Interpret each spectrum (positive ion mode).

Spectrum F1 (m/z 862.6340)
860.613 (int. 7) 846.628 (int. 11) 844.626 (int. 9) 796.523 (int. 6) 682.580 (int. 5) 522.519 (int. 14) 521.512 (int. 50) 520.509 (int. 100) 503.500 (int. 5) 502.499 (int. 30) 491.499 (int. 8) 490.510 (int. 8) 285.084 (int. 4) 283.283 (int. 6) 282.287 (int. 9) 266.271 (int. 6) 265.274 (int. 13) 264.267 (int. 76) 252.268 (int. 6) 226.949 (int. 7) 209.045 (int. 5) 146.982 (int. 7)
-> Likely formula C46H87NO13 ([M+H]+, ion C46H88NO13+). A better scan would help confirm this. Estimated probability 0.77. RT = 44.0 min.
Peak formulas, by exact mass: 682.580: C44H76NO4+ loss of C2H12O9 | 522.519: C34H68NO2+ | 520.509: C34H66NO2+ | 502.499: C34H64NO+ | 264.267: C18H34N+ | 252.268: C17H34N+ | 209.045: C10H9O5+

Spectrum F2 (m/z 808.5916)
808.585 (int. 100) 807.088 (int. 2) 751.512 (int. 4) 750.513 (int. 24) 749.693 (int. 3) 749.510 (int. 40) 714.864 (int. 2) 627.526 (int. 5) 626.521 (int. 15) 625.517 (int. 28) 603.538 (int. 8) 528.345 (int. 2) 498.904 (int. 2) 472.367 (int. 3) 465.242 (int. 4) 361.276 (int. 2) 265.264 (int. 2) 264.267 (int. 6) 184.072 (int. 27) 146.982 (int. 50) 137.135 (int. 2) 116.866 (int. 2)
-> Ion formula C44H84NNaO8P+; adduct and structure open. Likely class: Glycerophospholipids. Estimated probability 0.95. RT = 43.9 min.
Peak formulas, by exact mass: 808.585: C44H84NNaO8P+ (precursor) | 749.510: C41H75NaO8P+ loss of C3H9N | 603.538: C39H71O4+

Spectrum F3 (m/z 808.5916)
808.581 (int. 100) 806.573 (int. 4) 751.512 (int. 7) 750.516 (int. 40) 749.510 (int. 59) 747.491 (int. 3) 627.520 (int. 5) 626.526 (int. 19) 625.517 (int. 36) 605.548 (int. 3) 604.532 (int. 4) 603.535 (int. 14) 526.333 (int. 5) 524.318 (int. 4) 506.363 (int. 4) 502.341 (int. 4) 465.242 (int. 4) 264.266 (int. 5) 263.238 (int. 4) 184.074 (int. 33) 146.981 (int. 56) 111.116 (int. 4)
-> Ion formula C44H84NNaO8P+; adduct and structure open. Likely class: Glycerophospholipids. Estimated probability 0.95. RT = 43.9 min.
Peak formulas, by exact mass: 808.581: C44H84NNaO8P+ (precursor) | 749.510: C41H75NaO8P+ loss of C3H9N | 263.238: C18H31O+ | 146.981: C2H5NaO4P+ | 111.116: C8H15+

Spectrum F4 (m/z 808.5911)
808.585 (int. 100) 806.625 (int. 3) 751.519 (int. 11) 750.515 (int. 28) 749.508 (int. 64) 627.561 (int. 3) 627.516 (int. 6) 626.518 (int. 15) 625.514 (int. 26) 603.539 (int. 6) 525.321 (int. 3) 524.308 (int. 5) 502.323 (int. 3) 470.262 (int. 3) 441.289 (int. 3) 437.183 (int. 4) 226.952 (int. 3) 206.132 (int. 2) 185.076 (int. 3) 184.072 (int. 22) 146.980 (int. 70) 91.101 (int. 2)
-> Ion formula C44H84NNaO8P+; adduct and structure open. Likely class: Glycerophospholipids. Estimated probability 0.95. RT = 44.0 min.
Peak formulas, by exact mass: 808.585: C44H84NNaO8P+ (precursor) | 749.508: C41H75NaO8P+ loss of C3H9N | 524.308: C26H48NNaO6P+ | 146.980: C2H5NaO4P+

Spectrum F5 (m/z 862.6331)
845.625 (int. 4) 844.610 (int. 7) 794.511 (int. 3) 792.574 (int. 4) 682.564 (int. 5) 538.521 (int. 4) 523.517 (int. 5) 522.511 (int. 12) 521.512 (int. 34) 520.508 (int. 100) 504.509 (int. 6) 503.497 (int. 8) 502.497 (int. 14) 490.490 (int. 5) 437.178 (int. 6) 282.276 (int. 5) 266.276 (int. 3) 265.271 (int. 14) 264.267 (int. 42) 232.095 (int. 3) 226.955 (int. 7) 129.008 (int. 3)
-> Likely formula C46H87NO13 ([M+H]+, ion C46H88NO13+). A better scan would help confirm this. Estimated probability 0.72. RT = 43.9 min.
Peak formulas, by exact mass: 844.610: C46H86NO12+ loss of H2O | 682.564: C40H76NO7+ loss of C6H12O6 | 538.521: C34H68NO3+ | 520.508: C34H66NO2+ | 504.509: C34H66NO+ | 502.497: C34H64NO+ | 437.178: C22H29O9+ | 282.276: C18H36NO+ | 264.267: C18H34N+

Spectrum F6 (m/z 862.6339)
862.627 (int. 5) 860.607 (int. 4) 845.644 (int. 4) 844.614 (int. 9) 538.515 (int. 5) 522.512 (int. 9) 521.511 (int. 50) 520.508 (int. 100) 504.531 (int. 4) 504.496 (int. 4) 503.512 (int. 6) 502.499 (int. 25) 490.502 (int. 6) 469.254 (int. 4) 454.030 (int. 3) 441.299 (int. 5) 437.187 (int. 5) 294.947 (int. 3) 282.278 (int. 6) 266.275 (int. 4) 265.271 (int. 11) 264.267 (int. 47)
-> Tentative composition C46H88NO13+. A better scan would help confirm this. Estimated probability 0.67. RT = 43.9 min.
Peak formulas, by exact mass: 862.627: C46H88NO13+ (precursor) | 844.614: C46H86NO12+ loss of H2O | 538.515: C34H68NO3+ | 520.508: C34H66NO2+ | 503.512: C35H67O+ | 502.499: C34H64NO+ | 282.278: C18H36NO+ | 264.267: C18H34N+

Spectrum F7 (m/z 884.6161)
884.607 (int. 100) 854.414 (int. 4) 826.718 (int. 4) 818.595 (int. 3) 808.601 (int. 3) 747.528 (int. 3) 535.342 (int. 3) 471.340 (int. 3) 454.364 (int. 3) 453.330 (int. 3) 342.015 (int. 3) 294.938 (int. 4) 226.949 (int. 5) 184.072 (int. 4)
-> Tentative composition C52H87NO8P+. Estimated probability 0.51. RT = 44.1 min.
Peak formulas, by exact mass: 884.607: C52H87NO8P+ (precursor) | 184.072: C5H15NO4P+

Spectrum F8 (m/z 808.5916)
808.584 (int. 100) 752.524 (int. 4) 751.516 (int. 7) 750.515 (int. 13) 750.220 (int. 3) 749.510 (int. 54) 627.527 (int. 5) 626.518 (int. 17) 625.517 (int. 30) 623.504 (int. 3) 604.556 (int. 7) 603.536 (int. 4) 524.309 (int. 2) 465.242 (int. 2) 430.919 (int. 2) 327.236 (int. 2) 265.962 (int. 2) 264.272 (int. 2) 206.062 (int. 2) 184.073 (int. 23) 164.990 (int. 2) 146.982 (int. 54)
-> Ion formula C44H84NNaO8P+; adduct and structure open. Likely class: Glycerophospholipids. Estimated probability 0.95. RT = 44.1 min.
Peak formulas, by exact mass: 808.584: C44H84NNaO8P+ (precursor) | 752.524: C40H76NNaO8P+ loss of C4H8 | 751.516: C41H77NaO8P+ loss of C3H7N | 749.510: C41H75NaO8P+ loss of C3H9N | 524.309: C26H48NNaO6P+ | 146.982: C2H5NaO4P+

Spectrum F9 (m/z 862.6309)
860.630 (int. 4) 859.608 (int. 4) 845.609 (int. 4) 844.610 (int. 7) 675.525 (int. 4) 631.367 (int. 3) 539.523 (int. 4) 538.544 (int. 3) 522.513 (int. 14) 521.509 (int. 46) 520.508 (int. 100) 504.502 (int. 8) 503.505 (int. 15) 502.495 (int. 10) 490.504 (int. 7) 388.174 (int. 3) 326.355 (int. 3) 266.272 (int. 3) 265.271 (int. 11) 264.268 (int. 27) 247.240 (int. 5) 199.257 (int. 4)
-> A weak lead: Hex2Cer 34:1;O2, C46H87NO13, [M+H]+. A better scan would help confirm this. Estimated probability 0.51. RT = 44.3 min.
Peak formulas, by exact mass: 844.610: C46H86NO12+ loss of H2O | 520.508: C34H66NO2+ | 502.495: C34H64NO+ | 264.268: C18H34N+ | 247.240: C18H31+

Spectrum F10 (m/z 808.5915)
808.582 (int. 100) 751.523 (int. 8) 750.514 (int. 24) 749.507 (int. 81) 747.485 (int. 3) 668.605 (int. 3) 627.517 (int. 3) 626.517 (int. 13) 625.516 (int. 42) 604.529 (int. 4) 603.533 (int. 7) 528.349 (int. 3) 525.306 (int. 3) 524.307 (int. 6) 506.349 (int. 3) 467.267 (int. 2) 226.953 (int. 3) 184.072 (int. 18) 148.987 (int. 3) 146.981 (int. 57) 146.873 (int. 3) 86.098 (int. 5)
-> Ion formula C44H84NNaO8P+; adduct and structure open. Likely class: Glycerophospholipids. Estimated probability 0.95. RT = 44.2 min.
Peak formulas, by exact mass: 808.582: C44H84NNaO8P+ (precursor) | 751.523: C41H77NaO8P+ loss of C3H7N | 749.507: C41H75NaO8P+ loss of C3H9N | 524.307: C26H48NNaO6P+ | 146.981: C2H5NaO4P+ | 86.098: C5H12N+

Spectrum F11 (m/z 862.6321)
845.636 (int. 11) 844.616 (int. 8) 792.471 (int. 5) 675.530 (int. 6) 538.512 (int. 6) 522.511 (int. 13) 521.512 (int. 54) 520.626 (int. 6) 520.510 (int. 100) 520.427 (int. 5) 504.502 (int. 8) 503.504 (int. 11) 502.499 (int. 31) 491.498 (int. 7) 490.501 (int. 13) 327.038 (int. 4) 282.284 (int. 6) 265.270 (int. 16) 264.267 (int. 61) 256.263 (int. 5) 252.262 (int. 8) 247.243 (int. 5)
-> A weak lead: Hex2Cer 34:1;O2, C46H87NO13, [M+H]+. A better scan would help confirm this. Estimated probability 0.54. RT = 44.0 min.
Peak formulas, by exact mass: 844.616: C46H86NO12+ loss of H2O | 538.512: C34H68NO3+ | 520.510: C34H66NO2+ | 502.499: C34H64NO+ | 490.501: C33H64NO+ | 264.267: C18H34N+ | 256.263: C16H34NO+ | 247.243: C18H31+

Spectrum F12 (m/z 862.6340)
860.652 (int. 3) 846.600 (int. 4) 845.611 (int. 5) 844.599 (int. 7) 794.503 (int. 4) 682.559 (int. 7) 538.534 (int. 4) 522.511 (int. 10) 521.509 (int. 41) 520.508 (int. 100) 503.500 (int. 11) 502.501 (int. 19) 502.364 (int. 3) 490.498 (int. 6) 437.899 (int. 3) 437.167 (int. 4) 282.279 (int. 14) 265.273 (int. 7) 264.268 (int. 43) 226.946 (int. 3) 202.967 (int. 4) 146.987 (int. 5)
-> Likely formula C46H87NO13 ([M+H]+, ion C46H88NO13+). A better scan would help confirm this. Estimated probability 0.79. RT = 44.2 min.
Peak formulas, by exact mass: 682.559: C40H76NO7+ loss of C6H12O6 | 520.508: C34H66NO2+ | 502.501: C34H64NO+ | 490.498: C33H64NO+ | 282.279: C18H36NO+ | 264.268: C18H34N+

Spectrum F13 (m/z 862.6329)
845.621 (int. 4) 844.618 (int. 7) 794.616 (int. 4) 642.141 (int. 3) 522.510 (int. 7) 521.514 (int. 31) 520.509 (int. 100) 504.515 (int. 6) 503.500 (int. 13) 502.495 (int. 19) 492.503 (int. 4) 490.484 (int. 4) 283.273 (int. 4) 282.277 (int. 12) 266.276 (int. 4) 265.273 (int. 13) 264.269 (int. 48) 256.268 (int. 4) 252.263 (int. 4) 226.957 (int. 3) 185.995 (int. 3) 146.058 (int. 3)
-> Tentative composition C46H88NO13+. A better scan would help confirm this. Estimated probability 0.71. RT = 44.0 min.
Peak formulas, by exact mass: 844.618: C46H86NO12+ loss of H2O | 520.509: C34H66NO2+ | 504.515: C34H66NO+ | 502.495: C34H64NO+ | 282.277: C18H36NO+ | 264.269: C18H34N+

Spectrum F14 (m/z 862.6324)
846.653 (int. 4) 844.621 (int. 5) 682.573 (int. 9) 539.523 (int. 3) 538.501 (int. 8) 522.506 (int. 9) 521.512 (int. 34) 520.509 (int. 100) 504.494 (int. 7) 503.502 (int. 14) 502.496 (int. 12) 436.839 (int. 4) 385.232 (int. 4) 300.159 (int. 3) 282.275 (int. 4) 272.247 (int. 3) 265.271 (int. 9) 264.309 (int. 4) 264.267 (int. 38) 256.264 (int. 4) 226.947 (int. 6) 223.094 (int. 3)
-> A weak lead: Hex2Cer 34:1;O2, C46H87NO13, [M+H]+. A better scan would help confirm this. Estimated probability 0.55. RT = 44.1 min.
Peak formulas, by exact mass: 844.621: C46H86NO12+ loss of H2O | 682.573: C44H76NO4+ loss of C2H12O9 | 520.509: C34H66NO2+ | 502.496: C34H64NO+ | 385.232: C24H33O4+ | 264.267: C18H34N+

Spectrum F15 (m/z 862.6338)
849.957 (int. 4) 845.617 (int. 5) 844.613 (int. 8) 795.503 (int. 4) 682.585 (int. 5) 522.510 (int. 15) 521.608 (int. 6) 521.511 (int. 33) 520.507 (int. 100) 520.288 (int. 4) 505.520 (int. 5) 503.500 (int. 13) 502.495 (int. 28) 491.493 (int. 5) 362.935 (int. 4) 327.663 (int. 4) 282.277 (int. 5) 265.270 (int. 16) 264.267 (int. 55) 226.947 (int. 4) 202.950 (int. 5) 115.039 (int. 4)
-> A weak lead: Hex2Cer 34:1;O2, C46H87NO13, [M+H]+. A better scan would help confirm this. Estimated probability 0.52. RT = 44.2 min.
Peak formulas, by exact mass: 844.613: C46H86NO12+ loss of H2O | 520.507: C34H66NO2+ | 502.495: C34H64NO+ | 282.277: C18H36NO+ | 264.267: C18H34N+

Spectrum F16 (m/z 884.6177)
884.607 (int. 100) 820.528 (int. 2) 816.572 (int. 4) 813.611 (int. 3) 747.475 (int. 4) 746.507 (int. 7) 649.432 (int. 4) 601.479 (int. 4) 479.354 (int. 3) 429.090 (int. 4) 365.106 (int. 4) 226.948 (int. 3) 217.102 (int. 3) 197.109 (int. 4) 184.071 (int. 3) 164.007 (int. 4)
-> A weak lead: PC 44:9, C52H86NO8P, [M+H]+. Estimated probability 0.51. RT = 44.3 min.
Peak formulas, by exact mass: 884.607: C52H87NO8P+ (precursor) | 813.611: C50H86O6P+ loss of C2HNO2 | 746.507: C43H73NO7P+ loss of C9H14O | 649.432: C41H62O4P+ | 217.102: C17H13+ | 184.071: C5H15NO4P+

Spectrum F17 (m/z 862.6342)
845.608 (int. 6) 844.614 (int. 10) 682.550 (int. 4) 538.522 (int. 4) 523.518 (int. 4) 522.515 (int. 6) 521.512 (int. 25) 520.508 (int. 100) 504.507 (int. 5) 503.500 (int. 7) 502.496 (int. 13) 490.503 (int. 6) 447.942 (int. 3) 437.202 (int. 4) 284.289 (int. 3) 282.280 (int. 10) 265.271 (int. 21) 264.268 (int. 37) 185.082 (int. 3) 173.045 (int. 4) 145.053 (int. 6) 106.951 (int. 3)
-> Tentative composition C46H88NO13+. A better scan would help confirm this. Estimated probability 0.71. RT = 44.0 min.
Peak formulas, by exact mass: 844.614: C46H86NO12+ loss of H2O | 520.508: C34H66NO2+ | 504.507: C34H66NO+ | 502.496: C34H64NO+ | 282.280: C18H36NO+ | 264.268: C18H34N+

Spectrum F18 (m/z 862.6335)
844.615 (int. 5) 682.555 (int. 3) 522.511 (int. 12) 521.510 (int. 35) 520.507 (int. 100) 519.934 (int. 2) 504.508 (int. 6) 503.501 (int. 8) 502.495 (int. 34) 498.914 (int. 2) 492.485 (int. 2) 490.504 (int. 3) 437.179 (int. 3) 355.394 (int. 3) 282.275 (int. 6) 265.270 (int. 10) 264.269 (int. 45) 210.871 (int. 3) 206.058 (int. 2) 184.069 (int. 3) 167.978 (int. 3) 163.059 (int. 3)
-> Likely formula C46H87NO13 ([M+H]+, ion C46H88NO13+). A better scan would help confirm this. Estimated probability 0.73. RT = 43.8 min.
Peak formulas, by exact mass: 844.615: C46H86NO12+ loss of H2O | 520.507: C34H66NO2+ | 504.508: C34H66NO+ | 502.495: C34H64NO+ | 282.275: C18H36NO+ | 264.269: C18H34N+

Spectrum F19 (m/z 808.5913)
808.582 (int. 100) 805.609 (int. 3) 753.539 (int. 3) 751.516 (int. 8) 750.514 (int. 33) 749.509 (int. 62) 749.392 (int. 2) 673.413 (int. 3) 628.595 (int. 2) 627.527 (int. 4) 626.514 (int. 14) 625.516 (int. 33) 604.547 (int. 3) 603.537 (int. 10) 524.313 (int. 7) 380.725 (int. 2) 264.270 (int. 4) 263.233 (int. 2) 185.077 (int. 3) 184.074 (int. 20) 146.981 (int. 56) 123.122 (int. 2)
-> Ion formula C44H84NNaO8P+; adduct and structure open. Likely class: Glycerophospholipids. Estimated probability 0.95. RT = 44.2 min.
Peak formulas, by exact mass: 808.582: C44H84NNaO8P+ (precursor) | 749.509: C41H75NaO8P+ loss of C3H9N | 264.270: C18H34N+ | 146.981: C2H5NaO4P+

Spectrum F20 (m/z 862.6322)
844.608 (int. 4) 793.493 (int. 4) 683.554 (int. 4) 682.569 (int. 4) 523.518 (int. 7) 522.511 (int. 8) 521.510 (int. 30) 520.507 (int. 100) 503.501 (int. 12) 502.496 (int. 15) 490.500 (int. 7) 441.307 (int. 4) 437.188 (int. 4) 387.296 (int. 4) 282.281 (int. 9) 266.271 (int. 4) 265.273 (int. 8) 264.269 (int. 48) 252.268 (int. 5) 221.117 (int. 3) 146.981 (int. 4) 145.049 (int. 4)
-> A weak lead: Hex2Cer 34:1;O2, C46H87NO13, [M+H]+. A better scan would help confirm this. Estimated probability 0.53. RT = 44.1 min.
Peak formulas, by exact mass: 683.554: C44H75O5+ loss of C2H13NO8 | 520.507: C34H66NO2+ | 502.496: C34H64NO+ | 490.500: C33H64NO+ | 282.281: C18H36NO+ | 264.269: C18H34N+ | 252.268: C17H34N+ | 145.049: C6H9O4+

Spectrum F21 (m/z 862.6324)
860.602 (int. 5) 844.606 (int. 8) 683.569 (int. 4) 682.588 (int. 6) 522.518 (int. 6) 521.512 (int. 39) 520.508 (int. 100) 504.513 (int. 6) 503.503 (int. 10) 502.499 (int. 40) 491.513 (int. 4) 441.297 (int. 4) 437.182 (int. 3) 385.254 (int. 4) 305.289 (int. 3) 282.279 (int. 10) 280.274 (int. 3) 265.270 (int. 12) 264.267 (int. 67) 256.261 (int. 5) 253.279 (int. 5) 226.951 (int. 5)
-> A weak lead: Hex2Cer 34:1;O2, C46H87NO13, [M+H]+. A better scan would help confirm this. Estimated probability 0.53. RT = 44.1 min.
Peak formulas, by exact mass: 844.606: C46H86NO12+ loss of H2O | 520.508: C34H66NO2+ | 504.513: C34H66NO+ | 502.499: C34H64NO+ | 441.297: C28H41O4+ | 282.279: C18H36NO+ | 264.267: C18H34N+ | 256.261: C16H34NO+

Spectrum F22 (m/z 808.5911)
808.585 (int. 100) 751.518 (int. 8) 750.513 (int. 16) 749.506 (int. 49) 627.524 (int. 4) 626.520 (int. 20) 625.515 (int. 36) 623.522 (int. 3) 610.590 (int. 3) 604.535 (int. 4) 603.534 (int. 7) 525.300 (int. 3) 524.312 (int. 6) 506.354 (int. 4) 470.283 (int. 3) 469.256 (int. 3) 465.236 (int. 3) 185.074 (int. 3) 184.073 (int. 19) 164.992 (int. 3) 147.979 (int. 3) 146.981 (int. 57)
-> Ion formula C44H84NNaO8P+; adduct and structure open. Likely class: Glycerophospholipids. Estimated probability 0.95. RT = 44.2 min.
Peak formulas, by exact mass: 808.585: C44H84NNaO8P+ (precursor) | 749.506: C41H75NaO8P+ loss of C3H9N | 470.283: C21H45NO8P+ | 465.236: C23H39NaO6P+ | 147.979: C3H3NO4P+ | 146.981: C2H5NaO4P+

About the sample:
Species: Homo sapiens
Acquired on: maXis
Study design: Sputum samples from people with cystic fibrosis are compared with samples from non-CF (healthy) individuals by LC-MS/MS on a maXis instrument. The design supports a comparison of disease groups.
This injection: method: maXis instrument, HPLC; clinical group: cystic fibrosis; material: sputum
Project: CF sputum HPLC CF v non-CF maxis
Keywords: Cystic Fibrosis
